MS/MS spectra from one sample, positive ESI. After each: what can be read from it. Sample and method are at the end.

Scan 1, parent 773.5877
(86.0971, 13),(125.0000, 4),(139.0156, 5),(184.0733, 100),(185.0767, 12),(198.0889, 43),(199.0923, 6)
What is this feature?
Composition C43H83NO8P+; not identified further. The selected precursor is its M+1 isotope peak. Estimated probability 0.96. Retention 17.3 min.

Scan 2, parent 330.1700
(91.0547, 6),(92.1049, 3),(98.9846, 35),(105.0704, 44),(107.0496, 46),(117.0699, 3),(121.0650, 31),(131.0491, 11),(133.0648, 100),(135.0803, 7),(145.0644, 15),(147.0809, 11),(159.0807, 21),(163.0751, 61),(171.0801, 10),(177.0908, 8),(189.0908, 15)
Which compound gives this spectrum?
Main product ions: 163.0751 C10H11O2+, 159.0807 C11H11O+, 133.0648 C9H9O+, 121.0650 C8H9O+, 107.0496 C7H7O+, 105.0704 C8H9+. Tentatively c1cc(OCC2CO2)ccc1Cc1ccc(OCC2CO2)cc1 or a related isomer (C19H20O4, [M+NH4]+). Likely class: Benzene and substituted derivatives. Estimated probability 0.57. Retention 17.4 min.
Ranked candidates for C19H20O4 [M+NH4]+: c1cc(OCC2CO2)ccc1Cc1ccc(OCC2CO2)cc1: 15%; c1ccc(OCC2CO2)c(Cc2ccccc2OCC2CO2)c1: 12%; c1ccc(OCC2CO2)c(Cc2ccc(OCC3CO3)cc2)c1: 7%; something else: 66%

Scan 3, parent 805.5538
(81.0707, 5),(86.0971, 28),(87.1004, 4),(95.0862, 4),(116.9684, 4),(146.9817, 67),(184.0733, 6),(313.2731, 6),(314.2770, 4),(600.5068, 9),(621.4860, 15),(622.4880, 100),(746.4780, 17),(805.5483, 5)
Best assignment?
Probably PC 36:4, C44H80NO8P, as [M+Na]+. The selected precursor is its M+1 isotope peak. Estimated probability 0.86. Retention 17.3 min.

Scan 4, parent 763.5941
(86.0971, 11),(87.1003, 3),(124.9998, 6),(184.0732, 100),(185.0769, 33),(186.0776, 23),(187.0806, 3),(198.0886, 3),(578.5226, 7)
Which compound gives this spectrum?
Peaks explained: 184.0732 C5H15NO4P+, 124.9998 C2H6O4P+, 86.0971 C5H12N+. Tentative composition C41H84N2O8P+. Estimated probability 0.68. Retention 17.3 min.

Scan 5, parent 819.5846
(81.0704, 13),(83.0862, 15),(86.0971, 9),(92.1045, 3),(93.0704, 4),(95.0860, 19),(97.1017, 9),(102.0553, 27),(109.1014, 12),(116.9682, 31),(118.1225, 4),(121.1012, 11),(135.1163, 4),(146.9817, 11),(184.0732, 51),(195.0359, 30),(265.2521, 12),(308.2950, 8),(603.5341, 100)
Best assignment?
Small ions: 109.1014 C8H13+, 102.0553 C4H8NO2+, 95.0860 C7H11+, 83.0862 C6H11+, 81.0704 C6H9+. No formula scored well. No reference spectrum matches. Retention 17.4 min.

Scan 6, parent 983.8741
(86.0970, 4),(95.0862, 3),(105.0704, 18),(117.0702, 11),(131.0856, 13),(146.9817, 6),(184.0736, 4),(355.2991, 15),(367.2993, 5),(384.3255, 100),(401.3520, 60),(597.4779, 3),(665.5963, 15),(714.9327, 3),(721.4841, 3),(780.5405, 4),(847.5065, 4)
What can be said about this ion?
Small ions: 131.0856 C10H11+, 117.0702 C9H9+, 105.0704 C8H9+. No formula scored well. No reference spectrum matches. Retention 17.4 min.

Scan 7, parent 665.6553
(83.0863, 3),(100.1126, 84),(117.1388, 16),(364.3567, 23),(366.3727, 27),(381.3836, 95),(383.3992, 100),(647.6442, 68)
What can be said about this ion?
Peaks explained: 117.1388 C6H17N2+, 100.1126 C6H14N+. Ion C42H85N2O3+, likely [M+H]+ of C42H84N2O3; structure open. Retention 17.4 min.

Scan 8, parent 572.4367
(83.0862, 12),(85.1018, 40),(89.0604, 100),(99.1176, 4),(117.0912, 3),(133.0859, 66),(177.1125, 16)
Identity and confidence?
Fragments: 133.0859 C6H13O3+, 89.0604 C4H9O2+. Tentatively CCCCCCCCCCOCCOCCOCCOCCOCCOCCOCCOCCOCCO or a related isomer (C28H58O10, [M+NH4]+). Likely class: Organooxygen compounds. Estimated probability 0.52. Retention 17.4 min.
Ranked candidates for C28H58O10 [M+NH4]+: CCCCCCCCCCOCCOCCOCCOCCOCCOCCOCCOCCOCCO: 32%; CC(C)CCCCCCCOCCOCCOCCOCCOCCOCCOCCOCCOCCO: 4%; something else: 64%

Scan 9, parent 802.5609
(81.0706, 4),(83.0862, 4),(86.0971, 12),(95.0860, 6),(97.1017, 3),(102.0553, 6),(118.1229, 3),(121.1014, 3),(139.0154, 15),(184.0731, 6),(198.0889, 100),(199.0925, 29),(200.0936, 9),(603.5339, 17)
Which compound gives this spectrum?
Small ions: 102.0553 C4H8NO2+, 95.0860 C7H11+, 86.0971 C5H12N+. No formula scored well. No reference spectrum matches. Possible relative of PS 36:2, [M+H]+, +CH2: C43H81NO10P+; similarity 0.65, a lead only. Retention 17.3 min.

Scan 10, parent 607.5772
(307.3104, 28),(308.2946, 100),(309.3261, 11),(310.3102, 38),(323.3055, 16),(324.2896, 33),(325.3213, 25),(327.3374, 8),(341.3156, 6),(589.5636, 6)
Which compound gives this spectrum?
Ion C38H75N2O3+, likely [M+H]+ of C38H74N2O3; structure open. Retention 17.3 min.

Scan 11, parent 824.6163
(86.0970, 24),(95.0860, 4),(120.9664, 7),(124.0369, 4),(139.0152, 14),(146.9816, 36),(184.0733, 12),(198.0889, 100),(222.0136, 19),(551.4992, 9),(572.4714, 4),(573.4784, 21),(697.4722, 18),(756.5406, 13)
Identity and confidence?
Main product ions: 198.0889 C6H17NO4P+, 86.0970 C5H12N+. Tentative composition C47H87NO8P+. Retention 17.3 min.

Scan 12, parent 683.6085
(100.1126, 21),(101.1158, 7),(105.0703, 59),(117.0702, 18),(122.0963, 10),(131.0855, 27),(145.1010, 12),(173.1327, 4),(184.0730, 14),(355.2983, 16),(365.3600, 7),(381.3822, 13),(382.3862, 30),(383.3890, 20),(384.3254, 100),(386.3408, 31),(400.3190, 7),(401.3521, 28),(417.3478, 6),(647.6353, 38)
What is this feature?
Neutral losses: HCl to 647.6353. Small ions: 117.0702 C9H9+, 105.0703 C8H9+, 100.1126 C6H14N+. No formula scored well. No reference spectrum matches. Retention 17.2 min.

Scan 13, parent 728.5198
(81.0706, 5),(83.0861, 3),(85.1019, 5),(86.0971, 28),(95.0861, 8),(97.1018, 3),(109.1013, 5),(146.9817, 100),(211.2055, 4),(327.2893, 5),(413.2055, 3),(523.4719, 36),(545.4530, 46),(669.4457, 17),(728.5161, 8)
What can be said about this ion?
Fragments: 523.4719 C31H64NaO4+, 146.9817 C2H5NaO4P+, 86.0971 C5H12N+. Ion C38H76NNaO8P+, likely [M+Na]+ of C38H76NO8P; structure open. Estimated probability 0.92. Retention 17.2 min.

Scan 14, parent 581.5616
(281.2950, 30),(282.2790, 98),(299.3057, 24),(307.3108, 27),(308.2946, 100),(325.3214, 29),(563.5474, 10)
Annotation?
Ion C36H73N2O3+, likely [M+H]+ of C36H72N2O3; structure open. Retention 17.3 min.

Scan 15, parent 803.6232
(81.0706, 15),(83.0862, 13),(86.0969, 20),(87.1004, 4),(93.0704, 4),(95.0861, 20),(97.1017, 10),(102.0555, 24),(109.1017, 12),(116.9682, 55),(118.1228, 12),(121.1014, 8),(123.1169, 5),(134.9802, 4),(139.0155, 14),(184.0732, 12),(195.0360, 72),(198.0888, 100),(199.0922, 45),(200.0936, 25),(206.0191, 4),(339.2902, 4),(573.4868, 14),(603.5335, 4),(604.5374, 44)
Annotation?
Small ions: 102.0555 C4H8NO2+, 95.0861 C7H11+, 86.0969 C5H12N+, 83.0862 C6H11+, 81.0706 C6H9+. No formula scored well. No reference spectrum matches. Retention 17.4 min.

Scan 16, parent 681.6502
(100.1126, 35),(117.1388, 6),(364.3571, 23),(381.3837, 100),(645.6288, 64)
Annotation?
Peaks explained: 117.1388 C6H17N2+, 100.1126 C6H14N+. Composition C42H85N2O4+; not identified further. Retention 17.3 min.

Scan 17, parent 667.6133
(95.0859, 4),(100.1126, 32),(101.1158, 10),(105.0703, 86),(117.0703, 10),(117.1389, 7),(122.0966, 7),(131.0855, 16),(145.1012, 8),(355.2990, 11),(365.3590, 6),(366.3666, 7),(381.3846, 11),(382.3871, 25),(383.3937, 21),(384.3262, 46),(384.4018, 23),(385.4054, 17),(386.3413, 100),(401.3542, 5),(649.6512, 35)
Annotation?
Small ions: 145.1012 C11H13+, 131.0855 C10H11+, 117.0703 C9H9+, 105.0703 C8H9+, 100.1126 C6H14N+. No formula scored well. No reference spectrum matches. Retention 17.3 min.

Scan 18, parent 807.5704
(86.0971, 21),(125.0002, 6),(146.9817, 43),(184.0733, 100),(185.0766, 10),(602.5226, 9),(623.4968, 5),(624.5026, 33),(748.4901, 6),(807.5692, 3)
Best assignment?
Tentative composition C44H82NNaO8P+. The selected precursor is its M+1 isotope peak. Estimated probability 0.80. Retention 17.3 min.

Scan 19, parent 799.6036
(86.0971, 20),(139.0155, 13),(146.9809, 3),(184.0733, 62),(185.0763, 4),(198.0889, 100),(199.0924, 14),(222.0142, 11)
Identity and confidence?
Tentative composition C45H85NO8P+. Retention 17.4 min.

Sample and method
Organism or sample type: Homo sapiens
Mass spectrometer: Exactive (Thermo Scientific)
Study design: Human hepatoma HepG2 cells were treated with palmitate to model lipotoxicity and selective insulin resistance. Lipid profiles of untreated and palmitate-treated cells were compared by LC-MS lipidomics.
Material: hepatoma cells
Extract: chloroform/methanol
Treatment: untreated control
Strain: HepG2
Project: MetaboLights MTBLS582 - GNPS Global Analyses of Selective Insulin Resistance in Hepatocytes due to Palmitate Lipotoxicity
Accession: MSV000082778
